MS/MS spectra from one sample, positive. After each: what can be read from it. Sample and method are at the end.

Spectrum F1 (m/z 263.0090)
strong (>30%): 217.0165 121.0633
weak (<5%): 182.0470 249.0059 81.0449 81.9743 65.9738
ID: Tentative formulas, best first: C8H9Cl2N4O2+, score 0.74. Top candidate: [M+H]+ of C8H8Cl2N4O2. RT = 8.1 min

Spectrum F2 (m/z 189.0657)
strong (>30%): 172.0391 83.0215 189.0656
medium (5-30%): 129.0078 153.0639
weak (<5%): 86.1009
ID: Tentative composition C10H9N2O2+. RT = 8.2 min

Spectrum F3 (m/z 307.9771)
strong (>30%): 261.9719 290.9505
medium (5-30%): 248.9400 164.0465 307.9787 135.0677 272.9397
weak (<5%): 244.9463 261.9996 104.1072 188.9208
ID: Reads as metal adduct ion. RT = 8.2 min

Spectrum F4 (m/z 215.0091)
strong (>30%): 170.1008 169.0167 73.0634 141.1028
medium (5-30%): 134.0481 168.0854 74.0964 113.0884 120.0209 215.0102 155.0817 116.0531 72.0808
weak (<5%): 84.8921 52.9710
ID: Unknown. RT = 8.2 min

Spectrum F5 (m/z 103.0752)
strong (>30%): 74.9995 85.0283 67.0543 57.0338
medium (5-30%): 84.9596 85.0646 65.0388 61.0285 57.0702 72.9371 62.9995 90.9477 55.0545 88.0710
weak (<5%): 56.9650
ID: Likely formula C5H10O2 ([M+H]+, ion C5H11O2+). RT = 8.3 min

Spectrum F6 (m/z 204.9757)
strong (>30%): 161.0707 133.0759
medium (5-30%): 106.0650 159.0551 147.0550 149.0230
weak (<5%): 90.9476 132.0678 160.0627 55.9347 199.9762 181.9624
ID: Unknown. RT = 8.3 min

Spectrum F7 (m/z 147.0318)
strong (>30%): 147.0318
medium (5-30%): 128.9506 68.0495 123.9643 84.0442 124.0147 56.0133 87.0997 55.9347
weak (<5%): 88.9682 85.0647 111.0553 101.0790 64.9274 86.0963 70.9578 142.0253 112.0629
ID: Precursor loses HCl to 111.0553. Fragments with one fitting formula: 111.0553 C5H7N2O+, 84.0442 C4H6NO+, 68.0495 C4H6N+, 56.0133 C2H2NO+. RT = 8.3 min

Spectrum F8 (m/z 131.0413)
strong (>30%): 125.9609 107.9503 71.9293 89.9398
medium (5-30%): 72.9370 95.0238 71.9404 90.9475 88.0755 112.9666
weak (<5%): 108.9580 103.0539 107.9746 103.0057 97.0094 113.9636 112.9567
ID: Reads as inorganic or metal-containing ion. RT = 8.3 min

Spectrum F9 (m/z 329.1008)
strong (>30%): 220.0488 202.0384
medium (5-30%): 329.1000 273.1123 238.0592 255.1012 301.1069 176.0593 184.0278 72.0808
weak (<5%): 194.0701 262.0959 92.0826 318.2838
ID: Precursor loses C2H2O3 to 255.1012. Fragments with one fitting formula: 72.0808 C4H10N+. RT = 8.3 min

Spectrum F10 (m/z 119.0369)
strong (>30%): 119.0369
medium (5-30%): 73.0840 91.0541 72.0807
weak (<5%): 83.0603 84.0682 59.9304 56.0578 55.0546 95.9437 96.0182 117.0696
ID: Tentative composition C4H8ClN2+. This scan alone may not settle the call. RT = 8.3 min

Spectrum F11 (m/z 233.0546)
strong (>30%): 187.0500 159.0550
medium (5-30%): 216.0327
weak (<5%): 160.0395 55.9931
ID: Precursor loses CH2O2 to 187.0500, C2H2O3 to 159.0550. Tentative formulas, best first: C11H9N2O4+, score 0.68. Top candidate: [M+H]+ of C11H8N2O4. If C11H9N2O4+: fragment formulas: 187.0500 C10H7N2O2+, 160.0395 C9H6NO2+, 159.0550 C9H7N2O+. RT = 8.3 min

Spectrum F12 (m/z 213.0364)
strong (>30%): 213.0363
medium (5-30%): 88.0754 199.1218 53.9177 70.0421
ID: Tentative composition C7H10NaO6+. Another ion of the same compound would help confirm this. RT = 8.3 min

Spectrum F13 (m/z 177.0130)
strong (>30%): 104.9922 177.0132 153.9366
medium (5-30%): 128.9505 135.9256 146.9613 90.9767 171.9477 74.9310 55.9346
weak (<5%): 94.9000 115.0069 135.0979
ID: Reads as inorganic or metal-containing ion. RT = 8.4 min

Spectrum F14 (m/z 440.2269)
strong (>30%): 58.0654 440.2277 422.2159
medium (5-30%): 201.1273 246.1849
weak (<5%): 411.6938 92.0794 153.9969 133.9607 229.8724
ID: Tentatively CN(C)CC(c1ccc(OC2OC(C(=O)O)C(O)C(O)C2O)cc1)C1(O)CCCCC1 or a related isomer (C22H33NO8, [M+H]+). Likely class: Organooxygen compounds. RT = 8.5 min.
Ranked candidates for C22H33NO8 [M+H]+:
  0.68 CN(C)CC(c1ccc(OC2OC(C(=O)O)C(O)C(O)C2O)cc1)C1(O)CCCCC1
  0.32 something else
Peak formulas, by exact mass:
  440.2277 = C22H34NO8+ precursor
  422.2159 = C22H32NO7+
  246.1849 = C16H24NO+
  201.1273 = C14H17O+
  58.0654 = C3H8N+

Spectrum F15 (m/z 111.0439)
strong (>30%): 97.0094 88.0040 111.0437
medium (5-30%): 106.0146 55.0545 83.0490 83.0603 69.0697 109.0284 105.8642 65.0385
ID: Likely formula C6H6O2 ([M+H]+, ion C6H7O2+). Much of the strong signal is not assigned to this ion. RT = 8.5 min

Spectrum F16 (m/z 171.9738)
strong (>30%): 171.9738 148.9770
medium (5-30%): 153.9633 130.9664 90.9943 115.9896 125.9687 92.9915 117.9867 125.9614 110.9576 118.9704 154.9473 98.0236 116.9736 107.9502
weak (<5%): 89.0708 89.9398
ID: Precursor loses NH3 to 154.9473, H2O to 153.9633, CH2O2 to 125.9687. RT = 8.6 min

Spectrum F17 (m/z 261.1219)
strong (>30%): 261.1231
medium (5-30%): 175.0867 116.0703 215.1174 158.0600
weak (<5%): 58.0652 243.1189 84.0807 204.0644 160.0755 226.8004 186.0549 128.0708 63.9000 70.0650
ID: Likely formula C14H16N2O3 ([M+H]+, ion C14H17N2O3+). Likely class: Carboxylic acids and derivatives. RT = 8.6 min.
Ranked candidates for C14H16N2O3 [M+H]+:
  0.13 CC1(C)NC(C(=O)O)CC12C(O)=Nc1ccccc12 (in silico)
  0.05 CCC1NC(C(=O)O)CC12C(=O)Nc1ccccc12 (in silico)
  0.82 something else
Peak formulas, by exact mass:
  261.1231 = C14H17N2O3+ precursor
  215.1174 = C13H15N2O+
  204.0644 = C11H10NO3+
  186.0549 = C11H8NO2+
  175.0867 = C10H11N2O+
  160.0755 = C10H10NO+
  158.0600 = C10H8NO+
  128.0708 = C6H10NO2+
  116.0703 = C5H10NO2+
  84.0807 = C5H10N+
  70.0650 = C4H8N+
  58.0652 = C3H8N+

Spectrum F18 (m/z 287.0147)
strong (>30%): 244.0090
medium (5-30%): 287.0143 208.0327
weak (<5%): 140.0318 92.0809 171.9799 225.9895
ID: Precursor loses HNCO to 244.0090. Tentative formulas, best first: C9H7N2O9+, score 0.09. RT = 8.7 min

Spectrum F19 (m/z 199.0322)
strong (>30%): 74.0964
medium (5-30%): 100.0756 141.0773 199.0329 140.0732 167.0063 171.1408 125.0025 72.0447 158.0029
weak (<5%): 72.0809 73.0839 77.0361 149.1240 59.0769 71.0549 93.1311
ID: Fragments with one fitting formula: 72.0447 C3H6NO+. RT = 8.9 min

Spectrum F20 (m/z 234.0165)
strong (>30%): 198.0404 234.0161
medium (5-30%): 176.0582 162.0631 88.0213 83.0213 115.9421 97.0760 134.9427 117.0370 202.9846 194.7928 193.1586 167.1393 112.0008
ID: Precursor loses HCl to 198.0404. RT = 9.2 min

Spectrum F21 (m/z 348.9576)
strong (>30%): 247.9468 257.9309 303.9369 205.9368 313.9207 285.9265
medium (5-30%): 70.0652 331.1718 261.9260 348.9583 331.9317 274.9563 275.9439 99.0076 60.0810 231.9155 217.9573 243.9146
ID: Likely formula C11H10BrClN2O4 ([M+H]+, ion C11H11BrClN2O4+). RT = 9.3 min.
Peak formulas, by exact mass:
  348.9583 = C11H11BrClN2O4+ precursor
  331.9317 = C11H8BrClNO4+
  313.9207 = C11H6BrClNO3+
  303.9369 = C10H8BrClNO3+
  285.9265 = C10H6BrClNO2+
  261.9260 = C8H6BrClNO2+
  257.9309 = C9H6BrClNO+
  247.9468 = C8H8BrClNO+
  243.9146 = C8H4BrClNO+
  231.9155 = C7H4BrClNO+
  217.9573 = C7H7BrO3+•
  205.9368 = C6H6BrClN+
  99.0076 = C4H3O3+
  70.0652 = C4H8N+

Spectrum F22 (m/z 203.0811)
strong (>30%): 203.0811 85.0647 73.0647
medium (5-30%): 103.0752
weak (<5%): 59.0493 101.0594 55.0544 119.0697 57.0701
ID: Ion formula C11H11N2O2+; adduct and structure open. Another ion of the same compound would help confirm this. RT = 9.4 min

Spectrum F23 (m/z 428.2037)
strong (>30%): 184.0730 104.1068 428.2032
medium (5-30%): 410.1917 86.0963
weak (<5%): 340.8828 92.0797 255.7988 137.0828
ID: Probably LPC 9:1;O2, C17H34NO9P, as [M+H]+. RT = 9.4 min.
Peak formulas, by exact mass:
  428.2032 = C17H35NO9P+ precursor
  410.1917 = C17H33NO8P+
  184.0730 = C5H15NO4P+
  104.1068 = C5H14NO+
  86.0963 = C5H12N+

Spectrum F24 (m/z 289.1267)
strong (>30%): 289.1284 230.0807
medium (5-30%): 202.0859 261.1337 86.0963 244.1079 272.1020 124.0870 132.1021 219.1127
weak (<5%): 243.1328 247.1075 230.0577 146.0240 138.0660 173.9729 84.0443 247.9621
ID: Likely formula C14H16N4O3 ([M+H]+, ion C14H17N4O3+). RT = 9.4 min.
Peak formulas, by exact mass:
  289.1284 = C14H17N4O3+ precursor
  272.1020 = C14H14N3O3+
  261.1337 = C13H17N4O2+
  247.1075 = C13H15N2O3+
  244.1079 = C13H14N3O2+
  230.0807 = C13H12NO3+
  219.1127 = C12H15N2O2+
  202.0859 = C12H12NO2+
  124.0870 = C6H10N3+
  86.0963 = C5H12N+

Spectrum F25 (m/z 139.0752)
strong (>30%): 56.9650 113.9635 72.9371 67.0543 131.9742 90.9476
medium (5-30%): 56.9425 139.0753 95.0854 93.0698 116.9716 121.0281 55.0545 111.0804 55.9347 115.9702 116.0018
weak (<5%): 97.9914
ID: Tentative composition C8H11O2+. Much of the strong signal is not assigned to this ion. RT = 9.5 min

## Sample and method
Sample origin: Homo sapiens
Material: serum
Method: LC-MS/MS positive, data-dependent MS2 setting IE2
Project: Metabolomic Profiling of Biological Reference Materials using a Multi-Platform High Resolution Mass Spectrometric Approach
